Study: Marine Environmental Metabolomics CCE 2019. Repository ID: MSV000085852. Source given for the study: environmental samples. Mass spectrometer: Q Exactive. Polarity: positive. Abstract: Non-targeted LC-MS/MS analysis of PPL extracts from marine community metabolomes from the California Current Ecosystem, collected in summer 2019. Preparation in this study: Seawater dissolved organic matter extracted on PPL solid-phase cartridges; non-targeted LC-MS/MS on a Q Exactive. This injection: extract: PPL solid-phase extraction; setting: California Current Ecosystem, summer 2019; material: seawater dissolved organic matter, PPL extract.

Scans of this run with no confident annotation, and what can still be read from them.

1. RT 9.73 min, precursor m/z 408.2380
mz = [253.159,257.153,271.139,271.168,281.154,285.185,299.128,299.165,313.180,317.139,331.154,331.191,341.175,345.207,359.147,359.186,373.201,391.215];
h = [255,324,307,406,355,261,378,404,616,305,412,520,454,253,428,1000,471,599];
Precursor loses H2O + NH3 to 373.201. Fragment formulas: 359.186 C21H27O5+, 331.191 C20H27O4+, 313.180 C20H25O3+. [M+NH4]+ of C22H30O6; a weak lead is COc1c(C(C)C)c(O)c(O)c2c1C(OC)C1OC(=O)C23CCCC(C)(C)C13 or something close to it.

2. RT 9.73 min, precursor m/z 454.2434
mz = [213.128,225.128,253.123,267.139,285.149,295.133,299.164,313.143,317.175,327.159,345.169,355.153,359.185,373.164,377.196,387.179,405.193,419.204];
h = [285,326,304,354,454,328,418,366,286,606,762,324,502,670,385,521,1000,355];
Main product ions: 405.193 C22H29O7+, 377.196 C21H29O6+, 317.175 C19H25O4+, 225.128 C16H17O+, 213.128 C15H17O+. Likely formula C23H32O8 ([M+NH4]+, ion C23H36NO8+).

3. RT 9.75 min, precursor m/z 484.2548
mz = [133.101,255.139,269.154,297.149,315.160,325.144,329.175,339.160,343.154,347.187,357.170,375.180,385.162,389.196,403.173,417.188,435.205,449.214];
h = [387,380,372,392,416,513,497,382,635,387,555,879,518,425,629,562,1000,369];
Assigned ions: 389.196 C22H29O6+, 375.180 C21H27O6+, 357.170 C21H25O5+, 347.187 C20H27O5+. Ion formula C24H38NO9+; adduct and structure open.

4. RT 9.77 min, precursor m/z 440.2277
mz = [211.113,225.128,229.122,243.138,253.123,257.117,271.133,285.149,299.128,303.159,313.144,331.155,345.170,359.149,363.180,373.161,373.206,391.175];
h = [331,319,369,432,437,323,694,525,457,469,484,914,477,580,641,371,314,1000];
Likely formula C22H30O8 ([M+NH4]+, ion C22H34NO8+).

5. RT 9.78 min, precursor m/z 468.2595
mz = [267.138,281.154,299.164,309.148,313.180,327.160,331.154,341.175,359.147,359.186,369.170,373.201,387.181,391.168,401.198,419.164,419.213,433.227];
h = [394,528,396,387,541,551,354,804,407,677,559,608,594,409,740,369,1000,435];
Peaks explained: 401.198 C23H29O6+, 341.175 C21H25O4+. Ion formula C24H38NO8+; adduct and structure open.

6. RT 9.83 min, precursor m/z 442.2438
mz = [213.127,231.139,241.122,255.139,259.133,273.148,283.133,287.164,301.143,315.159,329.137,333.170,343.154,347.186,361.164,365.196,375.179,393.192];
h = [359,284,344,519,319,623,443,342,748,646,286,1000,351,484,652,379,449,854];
Assigned ions: 393.192 C21H29O7+, 365.196 C20H29O6+, 347.186 C20H27O5+. Likely formula C22H32O8 ([M+NH4]+, ion C22H36NO8+).

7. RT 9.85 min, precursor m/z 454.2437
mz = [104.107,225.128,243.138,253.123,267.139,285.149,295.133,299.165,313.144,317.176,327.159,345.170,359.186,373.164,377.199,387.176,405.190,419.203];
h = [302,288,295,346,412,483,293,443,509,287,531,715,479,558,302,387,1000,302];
Assigned ions: 359.186 C21H27O5+, 327.159 C20H23O4+. Ion formula C23H36NO8+; adduct and structure open.

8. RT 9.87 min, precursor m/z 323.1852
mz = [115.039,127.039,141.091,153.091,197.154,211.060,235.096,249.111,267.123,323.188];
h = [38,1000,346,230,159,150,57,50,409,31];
Precursor loses C4H8 to 267.123. Main product ions: 267.123 C14H19O5+, 211.060 C10H11O5+, 197.154 C12H21O2+, 153.091 C9H13O2+, 141.091 C8H13O2+, 127.039 C6H7O3+. Likely formula C18H26O5 ([M+H]+, ion C18H27O5+).

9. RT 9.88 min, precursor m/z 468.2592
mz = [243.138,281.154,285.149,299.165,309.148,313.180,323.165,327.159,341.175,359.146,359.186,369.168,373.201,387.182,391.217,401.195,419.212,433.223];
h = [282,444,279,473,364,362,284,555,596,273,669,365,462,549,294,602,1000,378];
Precursor loses H2O + NH3 to 433.223. Assigned ions: 359.186 C21H27O5+, 341.175 C21H25O4+. Likely formula C24H34O8 ([M+NH4]+, ion C24H38NO8+).

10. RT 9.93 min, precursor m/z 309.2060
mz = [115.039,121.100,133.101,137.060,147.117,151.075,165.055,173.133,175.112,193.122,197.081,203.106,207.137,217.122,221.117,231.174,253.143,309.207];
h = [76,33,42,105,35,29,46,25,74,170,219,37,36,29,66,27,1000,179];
Precursor loses C4H8 to 253.143. Fragment formulas: 253.143 C14H21O4+, 197.081 C10H13O4+, 193.122 C12H17O2+, 137.060 C8H9O2+. Likely formula C18H28O4 ([M+H]+, ion C18H29O4+).

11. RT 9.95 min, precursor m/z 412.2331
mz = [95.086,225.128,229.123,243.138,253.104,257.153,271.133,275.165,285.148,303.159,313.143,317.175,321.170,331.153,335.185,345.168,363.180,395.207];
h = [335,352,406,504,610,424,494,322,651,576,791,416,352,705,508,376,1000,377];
Precursor loses NH3 to 395.207, C3H9NO2 to 321.170. Likely formula C21H30O7 ([M+NH4]+, ion C21H34NO7+).

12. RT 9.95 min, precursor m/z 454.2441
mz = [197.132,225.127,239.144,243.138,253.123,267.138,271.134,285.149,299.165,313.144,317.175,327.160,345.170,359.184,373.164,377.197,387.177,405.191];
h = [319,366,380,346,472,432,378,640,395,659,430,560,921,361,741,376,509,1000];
Assigned ions: 377.197 C21H29O6+, 327.160 C20H23O4+, 317.175 C19H25O4+, 243.138 C16H19O2+, 239.144 C17H19O+, 225.127 C16H17O+. Likely formula C23H32O8 ([M+NH4]+, ion C23H36NO8+).

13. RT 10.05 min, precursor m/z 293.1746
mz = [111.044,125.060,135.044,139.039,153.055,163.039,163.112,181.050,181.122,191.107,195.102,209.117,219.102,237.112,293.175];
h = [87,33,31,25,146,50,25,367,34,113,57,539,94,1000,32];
Precursor loses C4H8 to 237.112. Assigned ions: 237.112 C13H17O4+, 209.117 C12H17O3+, 181.050 C9H9O4+, 153.055 C8H9O3+. Likely formula C17H24O4 ([M+H]+, ion C17H25O4+).

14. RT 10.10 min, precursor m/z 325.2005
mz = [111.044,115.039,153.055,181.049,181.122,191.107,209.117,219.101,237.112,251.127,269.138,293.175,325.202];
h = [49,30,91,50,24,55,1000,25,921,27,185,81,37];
Precursor loses C4H8 to 269.138. Likely formula C18H28O5 ([M+H]+, ion C18H29O5+).

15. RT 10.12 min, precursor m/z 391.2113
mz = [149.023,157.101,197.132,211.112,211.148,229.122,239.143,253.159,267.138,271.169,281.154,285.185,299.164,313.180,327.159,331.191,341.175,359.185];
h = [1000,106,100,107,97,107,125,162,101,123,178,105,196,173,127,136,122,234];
Precursor loses C2H4O2 to 331.191. Fragment formulas: 299.164 C19H23O3+, 281.154 C19H21O2+, 149.023 C8H5O3+. Likely formula C22H30O6 ([M+H]+, ion C22H31O6+).

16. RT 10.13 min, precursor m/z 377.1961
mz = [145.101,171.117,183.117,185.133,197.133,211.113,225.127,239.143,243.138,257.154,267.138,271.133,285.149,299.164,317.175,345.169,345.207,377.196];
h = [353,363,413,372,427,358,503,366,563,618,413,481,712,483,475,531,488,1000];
Precursor loses C6H12O6 to 197.133. Assigned ions: 285.149 C18H21O3+, 257.154 C17H21O2+, 243.138 C16H19O2+, 225.127 C16H17O+. Likely formula C21H28O6 ([M+H]+, ion C21H29O6+).

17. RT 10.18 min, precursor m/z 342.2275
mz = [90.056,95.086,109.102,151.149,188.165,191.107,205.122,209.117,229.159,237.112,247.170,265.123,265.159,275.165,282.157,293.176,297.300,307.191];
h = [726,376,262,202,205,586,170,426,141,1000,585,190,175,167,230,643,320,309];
Precursor loses H2O + NH3 to 307.191. Ion formula C18H32NO5+; adduct and structure open. This scan alone may not settle the call.

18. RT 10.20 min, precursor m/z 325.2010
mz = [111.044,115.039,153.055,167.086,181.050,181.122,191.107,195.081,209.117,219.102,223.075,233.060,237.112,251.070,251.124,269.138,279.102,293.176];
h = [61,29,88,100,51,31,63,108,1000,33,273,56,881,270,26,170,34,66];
Precursor loses C4H8 to 269.138. Assigned ions: 269.138 C14H21O5+, 237.112 C13H17O4+, 209.117 C12H17O3+, 167.086 C13H11+. Likely formula C18H28O5 ([M+H]+, ion C18H29O5+).

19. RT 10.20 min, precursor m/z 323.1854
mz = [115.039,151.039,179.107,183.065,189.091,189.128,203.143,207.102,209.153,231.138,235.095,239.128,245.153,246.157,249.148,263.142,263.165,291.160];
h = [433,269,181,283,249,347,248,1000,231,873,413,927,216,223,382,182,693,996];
Precursor loses CH4O to 291.160, C2H4O2 to 263.165. Fragment formulas: 291.160 C17H23O4+, 239.128 C13H19O4+, 207.102 C12H15O3+. Likely formula C18H26O5 ([M+H]+, ion C18H27O5+).

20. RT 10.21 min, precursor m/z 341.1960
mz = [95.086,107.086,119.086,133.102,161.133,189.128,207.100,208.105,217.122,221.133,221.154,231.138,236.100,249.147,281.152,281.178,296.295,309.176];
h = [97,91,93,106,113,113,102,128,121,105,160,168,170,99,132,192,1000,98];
Precursor loses C6H12O6 to 161.133. Ion formula probably C18H29O6+. Another ion of the same compound would help confirm this.

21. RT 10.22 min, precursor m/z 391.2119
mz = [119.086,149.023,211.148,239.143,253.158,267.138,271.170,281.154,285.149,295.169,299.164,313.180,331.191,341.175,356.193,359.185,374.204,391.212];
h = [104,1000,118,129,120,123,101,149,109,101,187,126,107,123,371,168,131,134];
Precursor loses C2H4O2 to 331.191, C6H12O6 to 211.148. Peaks explained: 313.180 C20H25O3+, 281.154 C19H21O2+, 239.143 C17H19O+, 149.023 C8H5O3+. Likely formula C22H30O6 ([M+H]+, ion C22H31O6+).

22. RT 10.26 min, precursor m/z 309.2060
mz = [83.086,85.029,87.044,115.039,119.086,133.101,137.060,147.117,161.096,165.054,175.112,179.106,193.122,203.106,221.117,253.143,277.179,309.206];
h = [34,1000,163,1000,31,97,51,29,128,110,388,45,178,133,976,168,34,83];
Fragments: 115.039 C5H7O3+, 85.029 C4H5O2+. Likely formula C18H28O4 ([M+H]+, ion C18H29O4+).

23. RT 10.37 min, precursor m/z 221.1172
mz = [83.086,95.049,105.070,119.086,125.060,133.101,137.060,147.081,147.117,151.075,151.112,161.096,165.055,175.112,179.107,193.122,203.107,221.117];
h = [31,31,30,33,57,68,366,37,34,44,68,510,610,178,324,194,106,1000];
Precursor loses CO to 193.122, C2H2O to 179.107, C4H8 to 165.055, C2H4O2 to 161.096. Peaks explained: 165.055 C9H9O3+, 161.096 C11H13O+, 137.060 C8H9O2+. Likely formula C13H16O3 ([M+H]+, ion C13H17O3+).
Structure candidates for C13H16O3 [M+H]+, most likely first: CC(=O)C=CC12OC1(C)C=CC(=O)C2(C)C, p=15%; 7-tert-butyl-1-oxaspiro[4.5]deca-6,9-diene-2,8-dione, CC(C)(C)C1=CC2(C=CC1=O)CCC(=O)O2, p=5%; not listed, p=80%

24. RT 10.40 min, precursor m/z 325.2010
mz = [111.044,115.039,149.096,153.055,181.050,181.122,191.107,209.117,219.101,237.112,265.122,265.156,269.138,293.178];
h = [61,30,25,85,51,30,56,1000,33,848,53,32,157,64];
Precursor loses C4H8 to 269.138. Peaks explained: 237.112 C13H17O4+, 209.117 C12H17O3+. Likely formula C18H28O5 ([M+H]+, ion C18H29O5+).

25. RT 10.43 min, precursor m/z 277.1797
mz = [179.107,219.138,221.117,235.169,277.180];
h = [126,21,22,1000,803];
Precursor loses C2H2O to 235.169. Peaks explained: 235.169 C15H23O2+, 179.107 C11H15O2+. Likely formula C17H24O3 ([M+H]+, ion C17H25O3+).
Structure candidates for C17H24O3 [M+H]+, most likely first: (3,6-ditert-butyl-2-formylphenyl) acetate, CC(=O)Oc1c(C(C)(C)C)ccc(C(C)(C)C)c1C=O, p=9%; (2,6-ditert-butyl-4-formylphenyl) acetate, CC(=O)Oc1c(C(C)(C)C)cc(C=O)cc1C(C)(C)C, p=4%; CC(=O)OC=C1C=C(C(C)(C)C)C(=O)C(C(C)(C)C)=C1, p=3%; not listed, p=84%
